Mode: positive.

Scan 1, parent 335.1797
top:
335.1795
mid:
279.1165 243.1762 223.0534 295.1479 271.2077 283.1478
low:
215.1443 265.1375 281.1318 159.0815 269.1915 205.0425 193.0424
Precursor loses C4H8 to 279.1165. Formula candidates: C19H28O3P+ (100% of fragment height). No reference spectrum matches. Eluted at 3872 s.

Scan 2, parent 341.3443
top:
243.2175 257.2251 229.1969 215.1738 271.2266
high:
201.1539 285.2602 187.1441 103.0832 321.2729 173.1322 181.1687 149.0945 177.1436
Ion formula probably C22H45O2+. Some main peaks are unassigned, so the spectrum may be mixed. Eluted at 3758 s.

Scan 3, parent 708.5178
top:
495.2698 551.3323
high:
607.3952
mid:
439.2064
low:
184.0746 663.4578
Formula candidates: C44H71NO4P+ (97% of fragment height). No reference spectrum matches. Eluted at 3939 s.

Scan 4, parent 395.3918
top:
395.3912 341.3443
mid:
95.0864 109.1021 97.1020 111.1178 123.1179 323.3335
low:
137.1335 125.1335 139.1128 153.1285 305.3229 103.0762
Ion formula probably C26H51O2+. Eluted at 3757 s.
Peaks:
395.3912 = C26H51O2+ (precursor)
341.3443 = C22H45O2+ (C4H6 lost)
323.3335 = C22H43O+ (C4H8O lost)
137.1335 = C10H17+
125.1335 = C9H17+
123.1179 = C9H15+
111.1178 = C8H15+
109.1021 = C8H13+
97.1020 = C7H13+
95.0864 = C7H11+

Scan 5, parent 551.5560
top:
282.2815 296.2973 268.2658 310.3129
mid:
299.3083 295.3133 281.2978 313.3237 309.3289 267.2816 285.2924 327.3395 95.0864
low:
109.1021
[M+H]+ of C35H70N2O2; a weak lead is N-[2-(hexadecanoylamino)ethyl]heptadecanamide, CCCCCCCCCCCCCCCCC(=O)NCCNC(=O)CCCCCCCCCCCCCCC or something close to it. Likely class: Fatty Acyls. Eluted at 4001 s.
Ranked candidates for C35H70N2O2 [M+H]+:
N-[2-(hexadecanoylamino)ethyl]heptadecanamide, CCCCCCCCCCCCCCCCC(=O)NCCNC(=O)CCCCCCCCCCCCCCC: 0.34
N-[3-(hexadecanoylamino)propyl]hexadecanamide, CCCCCCCCCCCCCCCC(=O)NCCCNC(=O)CCCCCCCCCCCCCCC: 0.08
other: 0.58
Peaks:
327.3395 = C20H43N2O+
313.3237 = C19H41N2O+
310.3129 = C20H40NO+
309.3289 = C20H41N2+
299.3083 = C18H39N2O+
296.2973 = C19H38NO+
295.3133 = C19H39N2+
285.2924 = C17H37N2O+
282.2815 = C18H36NO+
281.2978 = C18H37N2+
268.2658 = C17H34NO+
267.2816 = C17H35N2+
109.1021 = C8H13+
95.0864 = C7H11+

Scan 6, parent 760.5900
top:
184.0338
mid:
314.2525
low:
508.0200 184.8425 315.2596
Ion formula probably C42H83NO8P+. This scan alone may not settle the call. Eluted at 3681 s.

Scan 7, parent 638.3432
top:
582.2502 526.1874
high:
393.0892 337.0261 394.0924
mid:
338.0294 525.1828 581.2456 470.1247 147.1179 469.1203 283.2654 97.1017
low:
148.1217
Fragments with one fitting formula: 147.1179 C11H15+, 97.1017 C7H13+. No formula scored well. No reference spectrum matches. Eluted at 3865 s.

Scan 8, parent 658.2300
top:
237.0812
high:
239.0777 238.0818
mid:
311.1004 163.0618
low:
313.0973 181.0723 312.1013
Formula candidates: C31H36N3O13+ (100% of fragment height). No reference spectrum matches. Eluted at 3680 s.

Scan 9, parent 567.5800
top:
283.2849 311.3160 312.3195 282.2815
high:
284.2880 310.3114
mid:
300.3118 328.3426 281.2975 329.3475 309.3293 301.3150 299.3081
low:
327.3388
The ion is C36H73N2O2+. What was isolated is the M+2 isotope of that ion. Eluted at 4068 s.

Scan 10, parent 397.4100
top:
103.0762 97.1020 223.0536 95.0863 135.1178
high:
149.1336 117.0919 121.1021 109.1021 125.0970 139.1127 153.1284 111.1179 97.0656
Fragments with one fitting formula: 153.1284 C10H17O+, 149.1336 C11H17+, 139.1127 C9H15O+, 135.1178 C10H15+, 125.0970 C8H13O+, 121.1021 C9H13+, 117.0919 C6H13O2+, 111.1179 C8H15+, 109.1021 C8H13+, 103.0762 C5H11O2+, 97.1020 C7H13+, 97.0656 C6H9O+, 95.0863 C7H11+. No formula scored well. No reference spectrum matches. Eluted at 3687 s.

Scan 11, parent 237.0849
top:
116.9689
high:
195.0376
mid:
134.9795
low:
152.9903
Probably not a sample metabolite as such: calcium adduct ion, CaC8H21O3S+. Eluted at 3881 s.

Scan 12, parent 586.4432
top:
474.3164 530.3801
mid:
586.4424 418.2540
Ion C36H61NO3P+, likely [M+H]+ of C36H60NO3P; structure open. Likely class: Benzene and substituted derivatives. This scan alone may not settle the call. Eluted at 3776 s.
Ranked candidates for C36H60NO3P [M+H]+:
CCCCN(CCCC)P(=O)(Oc1ccc(C(C)(C)C)cc1C(C)(C)C)Oc1ccc(C(C)(C)C)cc1C(C)(C)C (in silico): 0.09
CC(C)(C)c1cc(C(C)(C)C)c(OP(N)(=O)Oc2c(C(C)(C)C)cc(C(C)(C)C)cc2C(C)(C)C)c(C(C)(C)C)c1 (in silico): 0.03
other: 0.88
Peaks:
586.4424 = C36H61NO3P+ (precursor)
530.3801 = C32H53NO3P+ (C4H8 lost)
474.3164 = C28H45NO3P+
418.2540 = C24H37NO3P+

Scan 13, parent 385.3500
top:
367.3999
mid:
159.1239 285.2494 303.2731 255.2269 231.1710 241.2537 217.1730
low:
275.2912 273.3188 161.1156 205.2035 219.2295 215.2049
Ion formula probably C27H45O+. Possibly formed in the source. Some main peaks are unassigned, so the spectrum may be mixed. Eluted at 3723 s.

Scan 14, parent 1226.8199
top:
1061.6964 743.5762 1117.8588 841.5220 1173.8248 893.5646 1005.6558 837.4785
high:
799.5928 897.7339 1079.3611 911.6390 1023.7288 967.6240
Ion formula probably C61H109N11NaO13+. Eluted at 3545 s.

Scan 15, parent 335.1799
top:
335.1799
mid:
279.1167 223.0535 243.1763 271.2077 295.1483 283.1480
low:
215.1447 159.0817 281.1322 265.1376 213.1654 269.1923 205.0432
Precursor loses C4H8 to 279.1167. Formula candidates: C20H28ClO2+ (98% of fragment height). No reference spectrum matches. Eluted at 3572 s.

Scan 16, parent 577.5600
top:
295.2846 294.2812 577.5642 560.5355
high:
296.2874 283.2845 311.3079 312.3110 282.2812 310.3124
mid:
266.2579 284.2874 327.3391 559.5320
No formula scored well. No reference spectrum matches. Eluted at 4008 s.

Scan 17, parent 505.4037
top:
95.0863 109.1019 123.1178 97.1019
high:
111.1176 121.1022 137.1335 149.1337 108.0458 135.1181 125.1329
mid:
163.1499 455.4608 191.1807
Formula candidates: C30H53N2O4+ (83% of fragment height). The first would be C30H52N2O4 as [M+H]+. Under C30H53N2O4+: peaks explained: 191.1807 C14H23+, 163.1499 C12H19+, 149.1337 C11H17+, 137.1335 C10H17+, 135.1181 C10H15+, 125.1329 C9H17+, 123.1178 C9H15+, 121.1022 C9H13+, 111.1176 C8H15+, 109.1019 C8H13+, 108.0458 C6H6NO+, 97.1019 C7H13+, 95.0863 C7H11+. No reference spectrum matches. Eluted at 3916 s.

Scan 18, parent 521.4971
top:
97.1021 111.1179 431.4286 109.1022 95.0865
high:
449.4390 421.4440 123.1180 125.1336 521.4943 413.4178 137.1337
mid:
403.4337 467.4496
Formula candidates: C34H65O3+ (89% of fragment height). Under C34H65O3+: main product ions: 467.4496 C30H59O3+, 449.4390 C30H57O2+, 431.4286 C30H55O+, 421.4440 C29H57O+, 403.4337 C29H55+, 137.1337 C10H17+, 125.1336 C9H17+, 123.1180 C9H15+, 111.1179 C8H15+, 109.1022 C8H13+, 97.1021 C7H13+, 95.0865 C7H11+. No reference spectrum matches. Eluted at 3775 s.

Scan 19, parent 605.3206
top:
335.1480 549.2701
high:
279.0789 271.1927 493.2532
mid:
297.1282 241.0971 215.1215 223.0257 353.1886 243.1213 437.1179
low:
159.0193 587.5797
The ion is C33H51O6P2+. This scan alone may not settle the call. Eluted at 4019 s.

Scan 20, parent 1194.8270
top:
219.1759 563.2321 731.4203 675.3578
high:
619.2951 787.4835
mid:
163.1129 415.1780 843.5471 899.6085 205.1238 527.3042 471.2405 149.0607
[M+NH4]+ of C73H108O12; best candidate, uncertain: Antioxidant 1010, CC(C)(C)c1cc(CCC(=O)OCC(COC(=O)CCc2cc(C(C)(C)C)c(O)c(C(C)(C)C)c2)(COC(=O)CCc2cc(C(C)(C)C)c(O)c(C(C)(C)C)c2)COC(=O)CCc2cc(C(C)(C)C)c(O)c(C(C)(C)C)c2)cc(C(C)(C)C)c1O. Eluted at 3784 s.
Ranked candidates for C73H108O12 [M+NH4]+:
Antioxidant 1010, CC(C)(C)c1cc(CCC(=O)OCC(COC(=O)CCc2cc(C(C)(C)C)c(O)c(C(C)(C)C)c2)(COC(=O)CCc2cc(C(C)(C)C)c(O)c(C(C)(C)C)c2)COC(=O)CCc2cc(C(C)(C)C)c(O)c(C(C)(C)C)c2)cc(C(C)(C)C)c1O: 0.67
other: 0.33
Peaks:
899.6085 = C56H83O9+
843.5471 = C52H75O9+
787.4835 = C48H67O9+
731.4203 = C44H59O9+
675.3578 = C40H51O9+
471.2405 = C27H35O7+
415.1780 = C23H27O7+
219.1759 = C15H23O+
205.1238 = C13H17O2+
163.1129 = C11H15O+
149.0607 = C9H9O2+

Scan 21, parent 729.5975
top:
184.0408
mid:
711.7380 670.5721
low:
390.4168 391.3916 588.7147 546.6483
Ion formula probably C41H82N2O6P+. Eluted at 3711 s.
Peaks:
184.0408 = C11H6NO2+

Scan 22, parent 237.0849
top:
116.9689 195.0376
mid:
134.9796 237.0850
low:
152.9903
Probably not a sample metabolite as such: calcium adduct ion, CaC8H21O3S+. Eluted at 3962 s.

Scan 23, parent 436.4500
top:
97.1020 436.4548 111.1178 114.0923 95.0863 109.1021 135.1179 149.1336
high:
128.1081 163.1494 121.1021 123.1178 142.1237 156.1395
Fragments with one fitting formula: 163.1494 C12H19+, 156.1395 C9H18NO+, 149.1336 C11H17+, 142.1237 C8H16NO+, 135.1179 C10H15+, 128.1081 C7H14NO+, 123.1178 C9H15+, 121.1021 C9H13+, 114.0923 C6H12NO+, 111.1178 C8H15+, 109.1021 C8H13+, 97.1020 C7H13+, 95.0863 C7H11+. No formula scored well. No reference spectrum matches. Eluted at 3718 s.

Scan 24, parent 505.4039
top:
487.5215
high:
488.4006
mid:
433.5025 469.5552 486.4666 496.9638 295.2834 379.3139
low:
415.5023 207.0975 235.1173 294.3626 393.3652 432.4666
Ion formula probably C30H53N2O4+. This scan alone may not settle the call. Eluted at 3850 s.

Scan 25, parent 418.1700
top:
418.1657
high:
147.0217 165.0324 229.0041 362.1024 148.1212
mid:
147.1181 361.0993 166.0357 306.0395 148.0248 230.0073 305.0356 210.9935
Fragments with one fitting formula: 147.1181 C11H15+. No formula scored well. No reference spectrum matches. Eluted at 3724 s.

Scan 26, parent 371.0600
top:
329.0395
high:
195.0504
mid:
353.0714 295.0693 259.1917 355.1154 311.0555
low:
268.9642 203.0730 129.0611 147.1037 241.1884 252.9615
Ion formula probably C17H13Cl2N6+. Eluted at 4043 s.
Peaks:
329.0395 = C16H11Cl2N4+ (CH2N2 lost)

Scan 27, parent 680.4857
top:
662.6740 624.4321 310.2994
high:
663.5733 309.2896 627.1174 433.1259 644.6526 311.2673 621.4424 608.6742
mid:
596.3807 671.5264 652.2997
Ion formula probably C42H67NO4P+. Another ion of the same compound would help confirm this. Some main peaks are unassigned, so the spectrum may be mixed. Eluted at 3900 s.

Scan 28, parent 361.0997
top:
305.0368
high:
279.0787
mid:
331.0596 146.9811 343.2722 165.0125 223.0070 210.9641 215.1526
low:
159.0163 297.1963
Precursor loses C4H8 to 305.0368. Formula candidates: C16H17N4O4S+ (55% of fragment height). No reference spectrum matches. Eluted at 3500 s.

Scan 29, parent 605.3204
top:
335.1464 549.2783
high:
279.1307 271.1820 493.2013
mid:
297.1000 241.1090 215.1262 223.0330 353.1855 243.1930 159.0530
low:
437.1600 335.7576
The ion is C33H51O6P2+. This scan alone may not settle the call. Eluted at 3662 s.

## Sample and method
Source: Mus musculus
Acquired on: LTQ Orbitrap Velos
Preparation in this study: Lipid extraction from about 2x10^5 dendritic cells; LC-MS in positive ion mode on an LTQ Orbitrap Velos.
Treatment: West Nile virus wild type (WNV-NY)
Material: dendritic cells
Method: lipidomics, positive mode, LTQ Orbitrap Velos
Time: 24 h
Project: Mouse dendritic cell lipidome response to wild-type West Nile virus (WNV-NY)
